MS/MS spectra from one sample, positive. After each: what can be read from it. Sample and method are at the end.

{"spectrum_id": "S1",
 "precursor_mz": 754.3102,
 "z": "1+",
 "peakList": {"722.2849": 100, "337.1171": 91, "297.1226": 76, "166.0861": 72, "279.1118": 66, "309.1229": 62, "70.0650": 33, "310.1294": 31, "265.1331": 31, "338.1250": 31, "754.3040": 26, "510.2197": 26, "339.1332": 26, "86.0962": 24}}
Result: Mass differences fit CH4O to 722.2849. Low-mass fragments fit 86.0962 C5H12N+, 70.0650 C4H8N+. Retention time: 256 s.

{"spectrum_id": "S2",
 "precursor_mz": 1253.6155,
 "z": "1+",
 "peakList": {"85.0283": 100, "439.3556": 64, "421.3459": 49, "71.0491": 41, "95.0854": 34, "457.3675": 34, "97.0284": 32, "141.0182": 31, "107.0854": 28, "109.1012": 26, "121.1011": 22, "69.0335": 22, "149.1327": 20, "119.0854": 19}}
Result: [M+H]+ of C59H96O28; a weak lead is CC1OC(OC2C(OC3CCC4(C)C(CCC5(C)C4CC=C4C6CC(C)(CO)CCC6(C(=O)OC6OC(COC7OC(CO)C(O)C(O)C7O)C(O)C(O)C6OC6OC(CO)C(O)C(O)C6O)CCC45C)C3(C)CO)OCC(O)C2O)C(O)C(O)C1O or something close to it. Confidence 0.52. Retention time: 262 s.
Peak formulas, by exact mass: 457.3675 C30H49O3+ | 439.3556 C30H47O2+ | 421.3459 C30H45O+ | 149.1327 C11H17+ | 141.0182 C6H5O4+ | 121.1011 C9H13+ | 119.0854 C9H11+ | 109.1012 C8H13+ | 107.0854 C8H11+ | 97.0284 C5H5O2+ | 95.0854 C7H11+ | 85.0283 C4H5O2+ | 71.0491 C4H7O+ | 69.0335 C4H5O+

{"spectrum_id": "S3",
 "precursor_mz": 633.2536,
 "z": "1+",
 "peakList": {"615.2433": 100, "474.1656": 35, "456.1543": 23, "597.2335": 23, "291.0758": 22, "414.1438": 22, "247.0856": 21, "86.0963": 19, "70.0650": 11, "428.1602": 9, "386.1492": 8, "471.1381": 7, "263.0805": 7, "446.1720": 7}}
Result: Likely formula C33H36N4O9 ([M+H]+, ion C33H37N4O9+). Confidence 0.81. Retention time: 265 s.
Peak formulas, by exact mass: 615.2433 C33H35N4O8+ | 597.2335 C33H33N4O7+ | 474.1656 C26H24N3O6+ | 471.1381 C23H23N2O9+ | 456.1543 C26H22N3O5+ | 428.1602 C25H22N3O4+ | 414.1438 C24H20N3O4+ | 386.1492 C23H20N3O3+ | 291.0758 C17H11N2O3+ | 263.0805 C16H11N2O2+ | 247.0856 C16H11N2O+ | 86.0963 C5H12N+ | 70.0650 C4H8N+

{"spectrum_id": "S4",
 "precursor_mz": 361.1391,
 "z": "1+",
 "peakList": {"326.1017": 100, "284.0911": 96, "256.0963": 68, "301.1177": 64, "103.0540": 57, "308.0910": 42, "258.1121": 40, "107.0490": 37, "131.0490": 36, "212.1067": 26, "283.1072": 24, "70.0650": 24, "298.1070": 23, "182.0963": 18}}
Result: Tentative composition C18H21N2O6+. This scan alone may not settle the call. Confidence 0.60. Retention time: 253 s.
Peak formulas, by exact mass: 326.1017 C18H16NO5+ | 308.0910 C18H14NO4+ | 301.1177 C16H17N2O4+ | 298.1070 C17H16NO4+ | 284.0911 C16H14NO4+ | 283.1072 C16H15N2O3+ | 258.1121 C15H16NO3+ | 256.0963 C15H14NO3+ | 212.1067 C14H14NO+ | 182.0963 C13H12N+ | 131.0490 C9H7O+ | 107.0490 C7H7O+ | 103.0540 C8H7+ | 70.0650 C4H8N+

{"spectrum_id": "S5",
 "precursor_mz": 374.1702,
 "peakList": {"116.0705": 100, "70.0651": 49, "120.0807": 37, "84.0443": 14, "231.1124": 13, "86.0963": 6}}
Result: [M+H]+ of C19H23N3O5; a weak lead is O=C1CCC(C(=O)NC(Cc2ccccc2)C(=O)N2CCCC2C(=O)O)N1 or something close to it. Confidence 0.61. Retention time: 260 s.
Peak formulas, by exact mass: 231.1124 C13H15N2O2+ | 120.0807 C8H10N+ | 116.0705 C5H10NO2+ | 86.0963 C5H12N+ | 84.0443 C4H6NO+ | 70.0651 C4H8N+
Candidates, with the chance of each: O=C1CCC(C(=O)NC(Cc2ccccc2)C(=O)N2CCCC2C(=O)O)N1 as [M+H]+, p=0.61 | Glu-Phe-Pro, NC(CCC(=O)O)C(=O)NC(Cc1ccccc1)C(=O)N1CCCC1C(=O)O as [M+H-H2O]+, p=0.08 | none of these, p=0.31

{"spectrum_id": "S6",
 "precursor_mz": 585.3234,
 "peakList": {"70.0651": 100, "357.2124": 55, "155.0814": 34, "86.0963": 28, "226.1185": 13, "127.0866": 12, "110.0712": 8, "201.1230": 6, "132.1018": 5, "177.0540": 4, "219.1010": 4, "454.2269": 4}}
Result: Likely formula C26H44N6O9 ([M+H]+, ion C26H45N6O9+). Class: Polypeptides. Confidence 0.90. Retention time: 253 s.
Peak formulas, by exact mass: 226.1185 C10H16N3O3+ | 219.1010 C13H15O3+ | 201.1230 C9H17N2O3+ | 177.0540 C10H9O3+ | 155.0814 C7H11N2O2+ | 132.1018 C6H14NO2+ | 127.0866 C6H11N2O+ | 110.0712 C5H8N3+ | 86.0963 C5H12N+ | 70.0651 C4H8N+

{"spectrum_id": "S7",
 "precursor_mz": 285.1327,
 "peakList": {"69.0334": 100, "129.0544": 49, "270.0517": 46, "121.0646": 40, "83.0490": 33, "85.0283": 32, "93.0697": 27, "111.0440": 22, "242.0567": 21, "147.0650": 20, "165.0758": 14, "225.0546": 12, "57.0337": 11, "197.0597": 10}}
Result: Likely formula C14H20O6 ([M+H]+, ion C14H21O6+). Confidence 0.86. Retention time: 249 s.
Peak formulas, by exact mass: 197.0597 C13H9O2+ | 165.0758 C6H13O5+ | 147.0650 C6H11O4+ | 129.0544 C6H9O3+ | 121.0646 C8H9O+ | 111.0440 C6H7O2+ | 93.0697 C7H9+ | 85.0283 C4H5O2+ | 83.0490 C5H7O+ | 69.0334 C4H5O+ | 57.0337 C3H5O+

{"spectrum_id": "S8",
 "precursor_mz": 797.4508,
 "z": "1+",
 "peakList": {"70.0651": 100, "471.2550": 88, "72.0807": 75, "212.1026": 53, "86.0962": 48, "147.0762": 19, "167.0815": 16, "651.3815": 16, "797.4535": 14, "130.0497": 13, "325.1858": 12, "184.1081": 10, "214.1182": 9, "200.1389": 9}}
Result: Likely formula C35H60N10O11 ([M+H]+, ion C35H61N10O11+). Confidence 0.75. Retention time: 253 s.
Peak formulas, by exact mass: 797.4535 C35H61N10O11+ (precursor) | 651.3815 C30H51N8O8+ | 214.1182 C9H16N3O3+ | 212.1026 C9H14N3O3+ | 200.1389 C9H18N3O2+ | 184.1081 C8H14N3O2+ | 167.0815 C8H11N2O2+ | 147.0762 C5H11N2O3+ | 130.0497 C5H8NO3+ | 86.0962 C5H12N+ | 72.0807 C4H10N+ | 70.0651 C4H8N+

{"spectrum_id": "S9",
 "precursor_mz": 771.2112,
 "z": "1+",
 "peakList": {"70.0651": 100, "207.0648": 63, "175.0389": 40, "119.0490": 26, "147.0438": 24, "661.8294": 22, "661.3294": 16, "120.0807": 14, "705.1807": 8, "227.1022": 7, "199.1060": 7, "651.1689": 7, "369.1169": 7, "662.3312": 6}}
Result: Low-mass fragments fit 120.0807 C8H10N+, 70.0651 C4H8N+. Retention time: 251 s.

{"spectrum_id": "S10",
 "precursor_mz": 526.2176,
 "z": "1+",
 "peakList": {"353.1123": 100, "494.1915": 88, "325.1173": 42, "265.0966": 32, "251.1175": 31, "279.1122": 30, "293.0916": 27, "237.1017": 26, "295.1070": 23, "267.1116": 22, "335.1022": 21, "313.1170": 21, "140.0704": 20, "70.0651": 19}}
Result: Mass differences fit CH4O to 494.1915. Low-mass fragments fit 140.0704 C7H10NO2+, 70.0651 C4H8N+. Formula candidates: C27H32N3O8+, score 0.38. Retention time: 267 s.

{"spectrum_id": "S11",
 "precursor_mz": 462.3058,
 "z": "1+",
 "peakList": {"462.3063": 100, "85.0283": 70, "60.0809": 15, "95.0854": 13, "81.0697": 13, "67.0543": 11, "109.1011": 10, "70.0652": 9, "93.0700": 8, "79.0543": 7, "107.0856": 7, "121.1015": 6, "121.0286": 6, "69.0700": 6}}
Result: Likely formula C23H43NO8 ([M+H]+, ion C23H44NO8+). Class: Fatty Acyls. Confidence 0.87. Retention time: 263 s.
Peak formulas, by exact mass: 462.3063 C23H44NO8+ (precursor) | 121.1015 C9H13+ | 121.0286 C7H5O2+ | 109.1011 C8H13+ | 107.0856 C8H11+ | 95.0854 C7H11+ | 93.0700 C7H9+ | 85.0283 C4H5O2+ | 81.0697 C6H9+ | 79.0543 C6H7+ | 70.0652 C4H8N+ | 69.0700 C5H9+ | 67.0543 C5H7+ | 60.0809 C3H10N+

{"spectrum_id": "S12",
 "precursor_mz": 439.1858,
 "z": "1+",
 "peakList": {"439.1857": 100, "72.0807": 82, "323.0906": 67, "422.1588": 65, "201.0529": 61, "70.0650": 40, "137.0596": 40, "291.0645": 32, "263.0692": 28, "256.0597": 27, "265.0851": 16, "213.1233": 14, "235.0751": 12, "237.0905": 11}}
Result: Likely formula C24H26N2O6 ([M+H]+, ion C24H27N2O6+). This scan alone may not settle the call. Confidence 0.80. Retention time: 251 s.
Peak formulas, by exact mass: 439.1857 C24H27N2O6+ (precursor) | 422.1588 C24H24NO6+ | 323.0906 C19H15O5+ | 291.0645 C18H11O4+ | 265.0851 C17H13O3+ | 263.0692 C17H11O3+ | 256.0597 C14H10NO4+ | 237.0905 C16H13O2+ | 235.0751 C16H11O2+ | 213.1233 C10H17N2O3+ | 137.0596 C8H9O2+ | 72.0807 C4H10N+ | 70.0650 C4H8N+

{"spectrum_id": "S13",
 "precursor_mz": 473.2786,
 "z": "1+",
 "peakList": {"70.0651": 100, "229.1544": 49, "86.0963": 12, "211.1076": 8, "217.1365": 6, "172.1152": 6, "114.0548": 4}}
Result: Low-mass fragments fit 86.0963 C5H12N+, 70.0651 C4H8N+. Formula candidates: C22H41N4O5S+, score 0.45. Retention time: 266 s.

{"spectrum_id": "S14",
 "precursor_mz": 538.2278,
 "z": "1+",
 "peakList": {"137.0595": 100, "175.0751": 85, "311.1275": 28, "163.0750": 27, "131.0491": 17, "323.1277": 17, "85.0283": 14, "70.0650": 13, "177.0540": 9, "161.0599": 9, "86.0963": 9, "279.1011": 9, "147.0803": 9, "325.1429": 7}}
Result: [M+NH4]+ of C26H32O11; a weak lead is COc1cc(C2Oc3c(OC)cc(C=CCO)cc3C2COC2OC(CO)C(O)C(O)C2O)ccc1O or something close to it. Class: 2-arylbenzofuran flavonoids. Confidence 0.51. Retention time: 264 s.
Peak formulas, by exact mass: 325.1429 C20H21O4+ | 311.1275 C19H19O4+ | 279.1011 C18H15O3+ | 177.0540 C10H9O3+ | 175.0751 C11H11O2+ | 163.0750 C10H11O2+ | 161.0599 C10H9O2+ | 147.0803 C10H11O+ | 137.0595 C8H9O2+ | 131.0491 C9H7O+ | 85.0283 C4H5O2+
Candidates for C26H32O11 [M+NH4]+, with the chance of each: Dehydrodiconiferyl alcohol 4-O-beta-D-glucopyranoside, COc1cc(C2Oc3c(OC)cc(C=CCO)cc3C2CO)ccc1OC1OC(CO)C(O)C(O)C1O, p=0.30 | COc1cc(C2Oc3c(OC)cc(C=CCO)cc3C2COC2OC(CO)C(O)C(O)C2O)ccc1O, p=0.05 | COc1cc(C2Oc3c(OC)cc(C=CCOC4OC(CO)C(O)C(O)C4O)cc3C2CO)ccc1O, p=0.05 | none of these, p=0.60

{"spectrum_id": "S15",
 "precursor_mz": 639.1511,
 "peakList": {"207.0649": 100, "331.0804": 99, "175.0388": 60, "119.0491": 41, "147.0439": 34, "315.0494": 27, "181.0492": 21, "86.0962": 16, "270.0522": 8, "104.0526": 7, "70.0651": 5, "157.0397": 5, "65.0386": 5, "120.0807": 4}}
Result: Formula candidates: C23H31N2O19+, score 0.70. Top candidate: [M+H]+ of C23H30N2O19. Under C23H31N2O19+: assigned ions: 331.0804 C17H15O7+, 315.0494 C16H11O7+, 207.0649 C11H11O4+, 181.0492 C9H9O4+, 175.0388 C10H7O3+, 157.0397 C9H5N2O+, 147.0439 C9H7O2+, 120.0807 C8H10N+, 119.0491 C8H7O+, 86.0962 C5H12N+, 70.0651 C4H8N+, 65.0386 C5H5+. Retention time: 264 s.

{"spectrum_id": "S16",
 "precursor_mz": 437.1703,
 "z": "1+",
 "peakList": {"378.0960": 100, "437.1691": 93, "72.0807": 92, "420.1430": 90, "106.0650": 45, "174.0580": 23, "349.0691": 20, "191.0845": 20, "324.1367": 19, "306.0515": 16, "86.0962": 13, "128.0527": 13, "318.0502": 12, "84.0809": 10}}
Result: Likely formula C24H24N2O6 ([M+H]+, ion C24H25N2O6+). Confidence 0.83. Retention time: 264 s.
Peak formulas, by exact mass: 437.1691 C24H25N2O6+ (precursor) | 420.1430 C24H22NO6+ | 378.0960 C21H16NO6+ | 349.0691 C20H13O6+ | 306.0515 C18H10O5+• | 191.0845 C15H11+ | 106.0650 C7H8N+ | 86.0962 C5H12N+ | 84.0809 C5H10N+ | 72.0807 C4H10N+

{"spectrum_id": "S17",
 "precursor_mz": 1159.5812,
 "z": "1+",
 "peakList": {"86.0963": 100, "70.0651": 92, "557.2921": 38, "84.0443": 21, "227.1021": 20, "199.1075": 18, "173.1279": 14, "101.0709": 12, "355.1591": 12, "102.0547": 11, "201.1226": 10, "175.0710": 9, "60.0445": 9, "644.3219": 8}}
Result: Low-mass fragments fit 173.1279 C8H17N2O2+, 102.0547 C4H8NO2+, 101.0709 C4H9N2O+, 86.0963 C5H12N+, 84.0443 C4H6NO+, 70.0651 C4H8N+, 60.0445 C2H6NO+. Retention time: 261 s.

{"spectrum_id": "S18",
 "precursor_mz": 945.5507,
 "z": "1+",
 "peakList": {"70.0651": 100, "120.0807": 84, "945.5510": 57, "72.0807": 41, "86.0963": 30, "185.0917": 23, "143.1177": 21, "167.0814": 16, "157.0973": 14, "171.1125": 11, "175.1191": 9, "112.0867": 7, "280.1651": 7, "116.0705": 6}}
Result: Tentative composition C44H73N12O11+. Class: Polypeptides. Confidence 0.88. Retention time: 254 s.
Peak formulas, by exact mass: 945.5510 C44H73N12O11+ (precursor) | 280.1651 C14H22N3O3+ | 185.0917 C8H13N2O3+ | 175.1191 C6H15N4O2+ | 171.1125 C8H15N2O2+ | 167.0814 C8H11N2O2+ | 157.0973 C7H13N2O2+ | 143.1177 C7H15N2O+ | 120.0807 C8H10N+ | 116.0705 C5H10NO2+ | 112.0867 C5H10N3+ | 86.0963 C5H12N+ | 72.0807 C4H10N+ | 70.0651 C4H8N+

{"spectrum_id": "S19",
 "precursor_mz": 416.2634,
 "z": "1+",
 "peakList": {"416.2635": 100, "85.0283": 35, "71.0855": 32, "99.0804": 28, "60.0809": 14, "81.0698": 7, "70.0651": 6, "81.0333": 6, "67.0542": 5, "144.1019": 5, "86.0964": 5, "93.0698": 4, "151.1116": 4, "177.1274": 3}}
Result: Tentatively the lipid CAR 14:2;O3 (C21H37NO7, [M+H]+). Confidence 0.59. Retention time: 261 s.
Peak formulas, by exact mass: 416.2635 C21H38NO7+ (precursor) | 177.1274 C12H17O+ | 151.1116 C10H15O+ | 144.1019 C7H14NO2+ | 99.0804 C6H11O+ | 93.0698 C7H9+ | 86.0964 C5H12N+ | 85.0283 C4H5O2+ | 81.0698 C6H9+ | 81.0333 C5H5O+ | 71.0855 C5H11+ | 70.0651 C4H8N+ | 67.0542 C5H7+ | 60.0809 C3H10N+

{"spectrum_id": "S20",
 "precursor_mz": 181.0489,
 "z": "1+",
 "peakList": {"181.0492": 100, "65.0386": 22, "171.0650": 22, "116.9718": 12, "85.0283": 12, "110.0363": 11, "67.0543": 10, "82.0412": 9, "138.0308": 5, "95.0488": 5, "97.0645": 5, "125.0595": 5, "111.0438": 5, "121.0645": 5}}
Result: [M+H-H2O]+ of C9H10O5, probably Syringic acid, COc1cc(C(=O)O)cc(OC)c1O. Confidence 0.72. Retention time: 266 s.
Peak formulas, by exact mass: 181.0492 C9H9O4+ (precursor) | 138.0308 C7H6O3+• | 125.0595 C7H9O2+ | 111.0438 C6H7O2+ | 110.0363 C6H6O2+• | 97.0645 C6H9O+ | 95.0488 C6H7O+ | 85.0283 C4H5O2+ | 67.0543 C5H7+ | 65.0386 C5H5+
Candidates for C9H10O5 [M+H-H2O]+, with the chance of each: Syringic acid, COc1cc(C(=O)O)cc(OC)c1O, p=0.72 | 3-Hydroxy-4,5-dimethoxybenzoic acid, COc1cc(C(=O)O)cc(O)c1OC, p=0.05 | none of these, p=0.23

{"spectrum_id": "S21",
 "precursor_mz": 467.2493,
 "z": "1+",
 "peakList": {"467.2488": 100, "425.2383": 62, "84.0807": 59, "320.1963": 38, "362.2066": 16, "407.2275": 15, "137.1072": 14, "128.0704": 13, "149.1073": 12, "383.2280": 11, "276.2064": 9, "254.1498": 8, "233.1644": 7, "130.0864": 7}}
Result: Tentative composition C22H35N4O7+. This scan alone may not settle the call. Confidence 0.84. Retention time: 251 s.
Peak formulas, by exact mass: 467.2488 C22H35N4O7+ (precursor) | 425.2383 C20H33N4O6+ | 407.2275 C20H31N4O5+ | 383.2280 C18H31N4O5+ | 362.2066 C19H28N3O4+ | 320.1963 C17H26N3O3+ | 276.2064 C16H26N3O+ | 254.1498 C12H20N3O3+ | 233.1644 C14H21N2O+ | 149.1073 C9H13N2+ | 137.1072 C8H13N2+ | 130.0864 C6H12NO2+ | 128.0704 C6H10NO2+ | 84.0807 C5H10N+

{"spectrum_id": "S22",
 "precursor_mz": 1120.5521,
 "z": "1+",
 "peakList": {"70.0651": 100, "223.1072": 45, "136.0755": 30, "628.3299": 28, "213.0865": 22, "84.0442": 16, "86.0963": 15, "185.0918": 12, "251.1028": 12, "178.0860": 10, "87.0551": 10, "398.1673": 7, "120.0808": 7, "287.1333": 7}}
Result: Low-mass fragments fit 136.0755 C8H10NO+, 120.0808 C8H10N+, 87.0551 C3H7N2O+, 86.0963 C5H12N+, 84.0442 C4H6NO+, 70.0651 C4H8N+. Retention time: 264 s.

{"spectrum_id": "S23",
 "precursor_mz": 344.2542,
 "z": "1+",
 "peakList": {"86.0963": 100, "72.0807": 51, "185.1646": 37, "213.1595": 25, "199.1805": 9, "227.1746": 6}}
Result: [M+H]+ of C17H33N3O4; a weak lead is Val-Leu-Ile, CCC(C)C(NC(=O)C(CC(C)C)NC(=O)C(N)C(C)C)C(=O)O or something close to it. Class: Polypeptides. Confidence 0.52. Retention time: 254 s.
Peak formulas, by exact mass: 227.1746 C12H23N2O2+ | 213.1595 C11H21N2O2+ | 199.1805 C11H23N2O+ | 185.1646 C10H21N2O+ | 86.0963 C5H12N+ | 72.0807 C4H10N+
Candidates for C17H33N3O4 [M+H]+, with the chance of each: Val-Ile-Ile, CCC(C)C(NC(=O)C(NC(=O)C(N)C(C)C)C(C)CC)C(=O)O, p=0.06 | Val-Ile-Leu, CCC(C)C(NC(=O)C(N)C(C)C)C(=O)NC(CC(C)C)C(=O)O, p=0.04 | Val-Leu-Ile, CCC(C)C(NC(=O)C(CC(C)C)NC(=O)C(N)C(C)C)C(=O)O, p=0.03 | none of these, p=0.87

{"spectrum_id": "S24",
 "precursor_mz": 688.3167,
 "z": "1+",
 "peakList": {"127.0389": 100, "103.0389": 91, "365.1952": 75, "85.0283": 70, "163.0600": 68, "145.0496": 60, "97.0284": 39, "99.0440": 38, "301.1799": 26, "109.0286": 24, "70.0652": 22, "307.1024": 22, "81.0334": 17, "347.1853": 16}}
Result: Tentative composition C32H50NO15+. Confidence 0.84. Retention time: 263 s.
Peak formulas, by exact mass: 365.1952 C20H29O6+ | 347.1853 C20H27O5+ | 307.1024 C12H19O9+ | 301.1799 C19H25O3+ | 163.0600 C6H11O5+ | 145.0496 C6H9O4+ | 127.0389 C6H7O3+ | 109.0286 C6H5O2+ | 103.0389 C4H7O3+ | 99.0440 C5H7O2+ | 97.0284 C5H5O2+ | 85.0283 C4H5O2+ | 81.0334 C5H5O+

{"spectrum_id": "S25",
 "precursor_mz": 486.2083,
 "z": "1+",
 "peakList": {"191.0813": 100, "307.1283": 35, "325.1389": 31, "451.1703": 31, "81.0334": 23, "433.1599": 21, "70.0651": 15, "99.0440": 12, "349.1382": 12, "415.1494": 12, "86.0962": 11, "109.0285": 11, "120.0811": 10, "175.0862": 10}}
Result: Likely formula C21H28N2O10 ([M+NH4]+, ion C21H32N3O10+). Confidence 0.73. Retention time: 250 s.
Peak formulas, by exact mass: 451.1703 C21H27N2O9+ | 433.1599 C21H25N2O8+ | 415.1494 C21H23N2O7+ | 349.1382 C17H21N2O6+ | 325.1389 C15H21N2O6+ | 307.1283 C15H19N2O5+ | 191.0813 C10H11N2O2+ | 175.0862 C10H11N2O+ | 120.0811 C8H10N+ | 109.0285 C6H5O2+ | 99.0440 C5H7O2+ | 86.0962 C5H12N+ | 81.0334 C5H5O+ | 70.0651 C4H8N+

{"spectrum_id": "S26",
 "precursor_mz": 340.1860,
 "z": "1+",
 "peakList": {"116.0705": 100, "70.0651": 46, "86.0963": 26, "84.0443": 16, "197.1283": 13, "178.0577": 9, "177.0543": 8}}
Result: [M+H]+ of C16H25N3O5; a weak lead is CCC(C)C(NC(=O)C1CCC(=O)N1)C(=O)N1CCCC1C(=O)O or something close to it. Confidence 0.59. Retention time: 251 s.
Peak formulas, by exact mass: 197.1283 C10H17N2O2+ | 177.0543 C10H9O3+ | 116.0705 C5H10NO2+ | 86.0963 C5H12N+ | 84.0443 C4H6NO+ | 70.0651 C4H8N+
Candidates for C16H25N3O5 [M+H]+, with the chance of each: CCC(C)C(NC(=O)C1CCC(=O)N1)C(=O)N1CCCC1C(=O)O, p=0.59 | CC(C)CC(NC(=O)C1CCC(=O)N1)C(=O)N1CCCC1C(=O)O, p=0.11 | none of these, p=0.30

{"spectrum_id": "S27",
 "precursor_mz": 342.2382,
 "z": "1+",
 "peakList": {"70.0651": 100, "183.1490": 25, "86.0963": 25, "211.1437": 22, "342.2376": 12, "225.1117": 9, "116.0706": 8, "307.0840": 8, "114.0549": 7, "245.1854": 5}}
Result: [M+H]+ of C17H31N3O4; a weak lead is Leu-Pro-Ile, CCC(C)C(NC(=O)C1CCCN1C(=O)C(N)CC(C)C)C(=O)O or something close to it. Confidence 0.52. Retention time: 250 s.
Peak formulas, by exact mass: 342.2376 C17H32N3O4+ (precursor) | 245.1854 C12H25N2O3+ | 225.1117 C12H17O4+ | 211.1437 C11H19N2O2+ | 183.1490 C10H19N2O+ | 116.0706 C5H10NO2+ | 114.0549 C5H8NO2+ | 86.0963 C5H12N+ | 70.0651 C4H8N+
Candidates for C17H31N3O4 [M+H]+, with the chance of each: diprotin A, CCC(C)C(N)C(=O)N1CCCC1C(=O)NC(C(=O)O)C(C)CC, p=0.27 | Leu-Pro-Ile, CCC(C)C(NC(=O)C1CCCN1C(=O)C(N)CC(C)C)C(=O)O, p=0.08 | none of these, p=0.65

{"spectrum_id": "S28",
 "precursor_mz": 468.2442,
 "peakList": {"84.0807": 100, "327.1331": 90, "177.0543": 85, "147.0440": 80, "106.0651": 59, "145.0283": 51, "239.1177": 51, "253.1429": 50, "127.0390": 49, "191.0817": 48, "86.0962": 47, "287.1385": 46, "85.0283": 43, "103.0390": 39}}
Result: Low-mass fragments fit 127.0390 C6H7O3+, 106.0651 C7H8N+, 103.0390 C4H7O3+, 86.0962 C5H12N+, 85.0283 C4H5O2+, 84.0807 C5H10N+. Retention time: 250 s.

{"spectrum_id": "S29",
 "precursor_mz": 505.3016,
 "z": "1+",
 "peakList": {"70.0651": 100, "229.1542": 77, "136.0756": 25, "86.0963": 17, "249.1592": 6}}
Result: [M+H]+ of C26H40N4O6; a weak lead is CCC(C)C(NC(=O)C1CCCN1C(=O)C(NC(=O)C(N)Cc1ccc(O)cc1)C(C)CC)C(=O)O or something close to it. Confidence 0.53. Retention time: 257 s.
Peak formulas, by exact mass: 249.1592 C14H21N2O2+ | 229.1542 C11H21N2O3+ | 136.0756 C8H10NO+ | 86.0963 C5H12N+ | 70.0651 C4H8N+

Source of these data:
Source: Mus musculus
Mass spectrometer: Q Exactive
Preparation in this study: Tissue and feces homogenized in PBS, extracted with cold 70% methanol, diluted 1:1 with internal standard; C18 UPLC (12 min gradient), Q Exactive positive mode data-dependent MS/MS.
Sample: extract: 70% methanol; material: cecum
Project: BAAT knockout mouse metabolome
